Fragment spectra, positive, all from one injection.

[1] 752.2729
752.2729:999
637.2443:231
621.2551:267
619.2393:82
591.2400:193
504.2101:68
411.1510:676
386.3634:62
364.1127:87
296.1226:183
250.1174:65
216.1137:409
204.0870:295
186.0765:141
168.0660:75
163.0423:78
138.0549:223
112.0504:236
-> By mass alone: 168.0660 C8H10NO3+, 138.0549 C7H8NO2+, 112.0504 C4H6N3O+. tR 104 s.

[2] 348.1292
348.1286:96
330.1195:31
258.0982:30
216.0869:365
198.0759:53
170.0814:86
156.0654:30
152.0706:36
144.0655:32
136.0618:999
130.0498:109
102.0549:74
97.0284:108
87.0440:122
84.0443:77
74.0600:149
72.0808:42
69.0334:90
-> Precursor loses C5H8O4 to 216.0869. By mass alone: 170.0814 C8H12NO3+, 136.0618 C5H6N5+, 130.0498 C5H8NO3+, 102.0549 C4H8NO2+, 97.0284 C5H5O2+, 87.0440 C4H7O2+, 84.0443 C4H6NO+, 74.0600 C3H8NO+, 69.0334 C4H5O+. Often a marker: 136.0618 (protonated adenine); isomers are possible. tR 97 s.

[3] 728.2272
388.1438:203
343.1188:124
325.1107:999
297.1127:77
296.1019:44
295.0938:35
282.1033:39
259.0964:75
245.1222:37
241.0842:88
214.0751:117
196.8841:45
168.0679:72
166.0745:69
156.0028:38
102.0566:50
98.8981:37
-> Not annotated. tR 151 s.

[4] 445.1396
370.1082:65
316.0977:182
299.0712:69
245.1128:24
213.0700:418
196.0422:26
195.0591:32
168.0482:64 "C8H10NOS+"
162.0222:999 "C5H8NO3S+"
144.0115:263 "C5H6NO2S+"
138.0551:107 "C7H8NO2+"
130.0500:39
129.0663:36
116.0165:275 "C4H6NOS+"
84.0443:57 "C4H6NO+"
76.0215:31
75.0136:76
70.0651:27
-> Tentative composition C17H25N4O8S+. tR 155 s.

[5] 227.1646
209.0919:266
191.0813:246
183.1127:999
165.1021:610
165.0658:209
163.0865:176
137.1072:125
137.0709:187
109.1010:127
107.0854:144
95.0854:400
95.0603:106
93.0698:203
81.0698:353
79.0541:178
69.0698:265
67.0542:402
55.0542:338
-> Ion formula C13H23O3+; adduct and structure open. Much of the strong signal is not assigned to this ion. tR 96 s.

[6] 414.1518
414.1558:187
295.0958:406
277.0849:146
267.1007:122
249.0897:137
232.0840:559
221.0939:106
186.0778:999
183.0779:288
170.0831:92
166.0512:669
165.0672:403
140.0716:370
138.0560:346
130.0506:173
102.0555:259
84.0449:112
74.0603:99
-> By mass alone: 130.0506 C5H8NO3+, 102.0555 C4H8NO2+, 84.0449 C4H6NO+, 74.0603 C3H8NO+. tR 134 s.

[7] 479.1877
204.0869:424 "C8H14NO5+"
186.0763:347 "C8H12NO4+"
168.0657:207 "C8H10NO3+"
144.0656:162 "C6H10NO3+"
138.0550:999 "C7H8NO2+"
126.0550:189 "C6H8NO2+"
98.0600:37
96.0444:25
84.0444:39
-> Likely (NAG)(NAM)-None, CC(=O)NC1C(OC2C(CO)OC(O)C(NC(C)=O)C2OC(C)C(=O)O)OC(CO)C(O)C1O or a close isomer (C19H32N2O13, [M+H-H2O]+). Class: Organooxygen compounds. tR 105 s.
Chance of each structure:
  (NAG)(NAM)-None, CC(=O)NC1C(OC2C(CO)OC(O)C(NC(C)=O)C2OC(C)C(=O)O)OC(CO)C(O)C1O as [M+H-H2O]+ (0.48)
  (NAG)(anNAM)-None, CC(=O)NC1C(OC2C3COC(O3)C(NC(C)=O)C2OC(C)C(=O)O)OC(CO)C(O)C1O as [M+H]+ (0.07)
  beta-MurNAc-(1->4)-GlcpNAc, CC(=O)NC1C(O)OC(CO)C(OC2OC(CO)C(O)C(OC(C)C(=O)O)C2NC(C)=O)C1O as [M+H-H2O]+ (0.07)
  CC(=O)NC1C(OC(=O)C(C)OC2C(O)C(CO)OC(O)C2NC(C)=O)OC(CO)C(O)C1O as [M+H-H2O]+ (0.03)
  none of these (0.35)

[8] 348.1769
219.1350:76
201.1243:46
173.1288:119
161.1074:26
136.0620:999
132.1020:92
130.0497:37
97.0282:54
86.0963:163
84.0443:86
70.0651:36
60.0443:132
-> Ion formula C14H26N3O7+; adduct and structure open. tR 132 s.

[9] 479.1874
204.0868:400 "C8H14NO5+"
186.0762:336 "C8H12NO4+"
168.0656:196 "C8H10NO3+"
144.0656:167 "C6H10NO3+"
138.0549:999 "C7H8NO2+"
126.0549:187 "C6H8NO2+"
98.0600:41 "C5H8NO+"
96.0444:25
84.0444:38
-> Likely (NAG)(NAM)-None, CC(=O)NC1C(OC2C(CO)OC(O)C(NC(C)=O)C2OC(C)C(=O)O)OC(CO)C(O)C1O or a close isomer (C19H32N2O13, [M+H-H2O]+). Class: Organooxygen compounds. tR 95 s.
Chance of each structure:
  (NAG)(NAM)-None, CC(=O)NC1C(OC2C(CO)OC(O)C(NC(C)=O)C2OC(C)C(=O)O)OC(CO)C(O)C1O as [M+H-H2O]+ (0.48)
  (NAG)(anNAM)-None, CC(=O)NC1C(OC2C3COC(O3)C(NC(C)=O)C2OC(C)C(=O)O)OC(CO)C(O)C1O as [M+H]+ (0.07)
  beta-MurNAc-(1->4)-GlcpNAc, CC(=O)NC1C(O)OC(CO)C(OC2OC(CO)C(O)C(OC(C)C(=O)O)C2NC(C)=O)C1O as [M+H-H2O]+ (0.07)
  CC(=O)NC1C(OC(=O)C(C)OC2C(O)C(CO)OC(O)C2NC(C)=O)OC(CO)C(O)C1O as [M+H-H2O]+ (0.03)
  none of these (0.35)

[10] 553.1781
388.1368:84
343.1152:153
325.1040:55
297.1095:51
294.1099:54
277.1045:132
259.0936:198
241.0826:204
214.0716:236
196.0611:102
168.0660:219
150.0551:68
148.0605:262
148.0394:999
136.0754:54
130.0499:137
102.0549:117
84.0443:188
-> By mass alone: 168.0660 C8H10NO3+, 148.0605 C5H10NO4+, 130.0499 C5H8NO3+, 102.0549 C4H8NO2+, 84.0443 C4H6NO+. Often a marker: 84.0443 (glutamate or glutamine fragment); isomers are possible. Formula candidates: C23H29N4O12+ 0.34. tR 122 s.

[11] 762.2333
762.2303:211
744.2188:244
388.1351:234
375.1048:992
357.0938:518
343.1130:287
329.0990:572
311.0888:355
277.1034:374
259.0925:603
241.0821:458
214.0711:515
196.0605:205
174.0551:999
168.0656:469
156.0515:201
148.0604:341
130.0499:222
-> Precursor loses H2O to 744.2188. By mass alone: 168.0656 C8H10NO3+, 130.0499 C5H8NO3+. tR 115 s.

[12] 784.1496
758.1721:62
437.0909:751
419.0785:123
348.0737:648
339.1113:98
158.8246:57
136.0627:999
97.0284:48 "C5H5O2+"
-> Likely formula C27H31N9O15P2 ([M+H]+, ion C27H32N9O15P2+). Class: Purine nucleotides. tR 143 s.
Chance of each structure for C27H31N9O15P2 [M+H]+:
  Cc1cc2nc3c(=O)[nH]c(=O)nc-3n(CC(O)C(=O)C(O)COP(=O)(O)OP(=O)(O)OCC3OC(n4cnc5c(N)ncnc54)C(O)C3O)c2cc1C (in silico) (0.21)
  none of these (0.79)

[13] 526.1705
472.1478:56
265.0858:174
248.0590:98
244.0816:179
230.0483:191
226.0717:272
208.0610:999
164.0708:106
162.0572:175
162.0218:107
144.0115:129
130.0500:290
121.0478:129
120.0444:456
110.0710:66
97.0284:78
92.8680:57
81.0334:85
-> By mass alone: 130.0500 C5H8NO3+, 110.0710 C5H8N3+, 97.0284 C5H5O2+, 81.0334 C5H5O+. tR 116 s.

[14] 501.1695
501.1686:999 "C19H30N2NaO12+ (precursor)"
429.1487:545
411.1381:68
351.1165:77 "C14H20N2NaO7+ loss of C5H10O5"
300.1058:34 "C11H19NNaO7+"
298.0902:782 "C11H17NNaO7+"
244.0794:259 "C8H15NNaO6+"
226.0688:700 "C8H13NNaO5+"
208.0582:173 "C8H11NNaO4+"
148.0367:19
138.0549:95 "C7H8NO2+"
126.0548:16
-> [M+Na]+ of C19H30N2O12, probably (NAG)(anNAM)-None, CC(=O)NC1C(OC2C3COC(O3)C(NC(C)=O)C2OC(C)C(=O)O)OC(CO)C(O)C1O. tR 105 s.
Chance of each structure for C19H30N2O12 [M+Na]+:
  (NAG)(anNAM)-None, CC(=O)NC1C(OC2C3COC(O3)C(NC(C)=O)C2OC(C)C(=O)O)OC(CO)C(O)C1O (0.77)
  none of these (0.23)

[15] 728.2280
454.1403:106
343.1071:211 "C21H15N2O3+"
342.1035:217
341.1006:260
340.1149:92
313.1045:117 "C14H13N6O3+"
297.1008:422
296.0970:808 "C10H18NO9+"
295.0941:999 "C14H11N6O2+"
259.0928:147
241.0820:142
214.0711:152 "C9H12NO5+"
178.0723:757 "C7H8N5O+"
168.0657:159 "C8H10NO3+"
148.0604:138 "C5H10NO4+"
130.0498:110 "C5H8NO3+"
120.0443:114 "C7H6NO+"
84.0444:130 "C4H6NO+"
-> Tentative composition C30H34N9O13+. This scan alone may not settle the call. tR 125 s.
Chance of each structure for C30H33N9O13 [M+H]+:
  Nc1nc2ncc(CN(C=O)c3ccc(C(=O)NC(CCC(=O)NC(CCC(=O)NC(CCC(=O)O)C(=O)O)C(=O)O)C(=O)O)cc3)nc2c(=O)[nH]1 (0.10)
  none of these (0.90)

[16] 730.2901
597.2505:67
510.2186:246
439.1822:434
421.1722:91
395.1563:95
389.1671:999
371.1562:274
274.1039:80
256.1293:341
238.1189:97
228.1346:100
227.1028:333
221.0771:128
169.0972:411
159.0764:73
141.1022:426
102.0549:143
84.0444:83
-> By mass alone: 169.0972 C8H13N2O2+, 159.0764 C6H11N2O3+, 141.1022 C7H13N2O+, 102.0549 C4H8NO2+, 84.0444 C4H6NO+. tR 111 s.

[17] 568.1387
550.1267:54 "C19H28N5O10S2+ loss of H2O"
475.0955:46 "C17H23N4O8S2+ loss of C2H7NO3"
421.0855:257 "C14H21N4O7S2+ loss of C5H9NO4"
306.0761:93
288.0657:77
271.0212:64
245.0596:126
243.0439:214
235.0211:99
231.0439:489
211.0716:43 "C9H11N2O4+"
177.0331:999
170.0272:44 "C7H8NO2S+"
142.0324:58 "C6H8NOS+"
140.0166:72 "C6H6NOS+"
136.0394:164 "C7H6NO2+"
131.0452:48 "C4H7N2O3+"
130.0500:117 "C5H8NO3+"
-> Tentative composition C19H30N5O11S2+. This ion alone may not settle the call. tR 98 s.

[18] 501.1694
501.1692:999 "C19H30N2NaO12+ (precursor)"
429.1489:586
411.1390:71
351.1168:93 "C14H20N2NaO7+ loss of C5H10O5"
300.1056:25
298.1307:18
298.0903:871 "C11H17NNaO7+"
244.0796:279 "C8H15NNaO6+"
226.0689:787 "C8H13NNaO5+"
208.0583:187 "C8H11NNaO4+"
190.0473:23
138.0549:117 "C7H8NO2+"
113.0210:19
83.0105:21
-> [M+Na]+ of C19H30N2O12, probably (NAG)(anNAM)-None, CC(=O)NC1C(OC2C3COC(O3)C(NC(C)=O)C2OC(C)C(=O)O)OC(CO)C(O)C1O. tR 95 s.
Chance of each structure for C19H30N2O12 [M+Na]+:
  (NAG)(anNAM)-None, CC(=O)NC1C(OC2C3COC(O3)C(NC(C)=O)C2OC(C)C(=O)O)OC(CO)C(O)C1O (0.77)
  none of these (0.23)

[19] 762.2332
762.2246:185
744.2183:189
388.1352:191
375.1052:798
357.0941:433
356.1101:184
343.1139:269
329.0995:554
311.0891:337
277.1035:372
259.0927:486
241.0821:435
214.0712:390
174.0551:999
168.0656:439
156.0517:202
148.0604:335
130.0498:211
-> By mass alone: 168.0656 C8H10NO3+, 130.0498 C5H8NO3+. tR 104 s.

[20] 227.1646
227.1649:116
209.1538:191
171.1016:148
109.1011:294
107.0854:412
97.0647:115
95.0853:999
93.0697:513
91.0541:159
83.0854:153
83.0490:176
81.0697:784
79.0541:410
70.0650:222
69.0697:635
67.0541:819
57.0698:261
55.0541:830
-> Precursor loses H2O to 209.1538, C4H8 to 171.1016. By mass alone: 171.1016 C9H15O3+, 109.1011 C8H13+, 107.0854 C8H11+, 97.0647 C6H9O+, 95.0853 C7H11+, 93.0697 C7H9+, 83.0854 C6H11+, 83.0490 C5H7O+, 81.0697 C6H9+, 79.0541 C6H7+, 69.0697 C5H9+, 67.0541 C5H7+, 57.0698 C4H9+, 55.0541 C4H7+. tR 108 s.

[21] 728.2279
728.2238:50 "C30H34N9O13+ (precursor)"
452.1306:78
388.1357:74
370.1248:47
343.1133:71
341.0991:354
340.1152:90
313.1046:154 "C14H13N6O3+"
295.0939:999 "C14H11N6O2+"
277.1035:73
259.0925:131
241.0818:124 "C10H13N2O5+"
214.0710:104 "C9H12NO5+"
176.0570:61 "C7H6N5O+"
168.0655:116 "C8H10NO3+"
148.0603:94 "C5H10NO4+"
130.0499:55 "C5H8NO3+"
84.0444:59 "C4H6NO+"
-> Likely formula C30H33N9O13 ([M+H]+, ion C30H34N9O13+). Class: Carboxylic acids and derivatives. tR 117 s.
Chance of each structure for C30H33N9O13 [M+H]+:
  Nc1nc2ncc(CN(C=O)c3ccc(C(=O)NC(CCC(=O)NC(CCC(=O)NC(CCC(=O)O)C(=O)O)C(=O)O)C(=O)O)cc3)nc2c(=O)[nH]1 (0.15)
  none of these (0.85)

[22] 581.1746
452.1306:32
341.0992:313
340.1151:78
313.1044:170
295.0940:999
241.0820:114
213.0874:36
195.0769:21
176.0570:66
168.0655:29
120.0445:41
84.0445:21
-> Formula candidates: C27H30N2NaO11+ 0.30. tR 126 s.

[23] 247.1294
186.0766:45 "C8H12NO4+ loss of C2H7NO"
140.0707:63 "C7H10NO2+ loss of C3H9NO3"
130.0501:147 "C5H8NO3+ loss of C5H11NO2"
123.0796:27
122.0717:26
120.0657:498 "C4H10NO3+ loss of C6H9NO2"
112.0759:40
103.0212:31
102.0550:527 "C4H8NO2+ loss of C6H11NO3"
85.0476:25
84.0444:999 "C4H6NO+ loss of C6H13NO4"
81.0448:30
74.0600:962 "C3H8NO+ loss of C7H11NO4"
73.0842:53
72.0807:222 "C4H10N+ loss of C6H9NO5"
70.0649:38
56.0495:505 "C3H6N+ loss of C7H13NO5"
55.0544:26
-> Likely formula C10H18N2O5 ([M+H]+, ion C10H19N2O5+). Class: Carboxylic acids and derivatives. tR 98 s.

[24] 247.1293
230.1030:21
184.0970:77 "C9H14NO3+ loss of CH5NO2"
156.1019:44 "C8H14NO2+ loss of C2H5NO3"
142.0498:26
130.0498:93 "C5H8NO3+ (piece *C(=O)CCC(N)C(=O)O)"
118.0860:175 "C5H12NO2+ (piece *NC(C(=O)O)C(C)C)"
84.0441:603 "C4H6NO+ loss of C6H13NO4"
72.0805:999 "C4H10N+ valine immonium"
56.0494:26
-> [M+H]+ of C10H18N2O5, probably gamma-glutamylvaline, CC(C)C(NC(=O)CCC(N)C(=O)O)C(=O)O. tR 112 s.
Chance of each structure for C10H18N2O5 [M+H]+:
  gamma-glutamylvaline, CC(C)C(NC(=O)CCC(N)C(=O)O)C(=O)O (0.71)
  2-amino-5-[[(1S)-1-carboxybutyl]amino]-5-oxopentanoic acid, CCCC(NC(=O)CCC(N)C(=O)O)C(=O)O (0.04)
  none of these (0.25)

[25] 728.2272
343.1160:224
342.1107:230
341.1076:225
314.1140:96
313.1106:101 "C7H17N6O8+"
297.1065:429
296.1026:714 "C16H14N3O3+"
295.0999:999 "C7H15N6O7+"
259.0973:182
242.0893:108
241.0860:176 "C15H13O3+"
214.0744:140 "C12H10N2O2+•"
178.0754:697
168.0685:117 "C11H8N2+•"
166.0753:414
148.0629:125 "C8H8N2O+•"
120.0462:143
84.0456:118
-> Tentative composition C30H34N9O13+. This scan alone may not settle the call. tR 127 s.
Chance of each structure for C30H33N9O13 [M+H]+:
  Nc1nc2ncc(CN(C=O)c3ccc(C(=O)NC(CCC(=O)NC(CCC(=O)NC(CCC(=O)O)C(=O)O)C(=O)O)C(=O)O)cc3)nc2c(=O)[nH]1 (0.10)
  none of these (0.90)

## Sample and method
Species: Burkholderia
Instrument: Orbitrap ID-X
Preparation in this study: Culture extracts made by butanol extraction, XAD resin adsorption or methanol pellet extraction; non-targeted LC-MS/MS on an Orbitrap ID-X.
Method: Orbitrap ID-X LC-MS/MS
Medium: M20
Extract: methanol pellet extraction
Data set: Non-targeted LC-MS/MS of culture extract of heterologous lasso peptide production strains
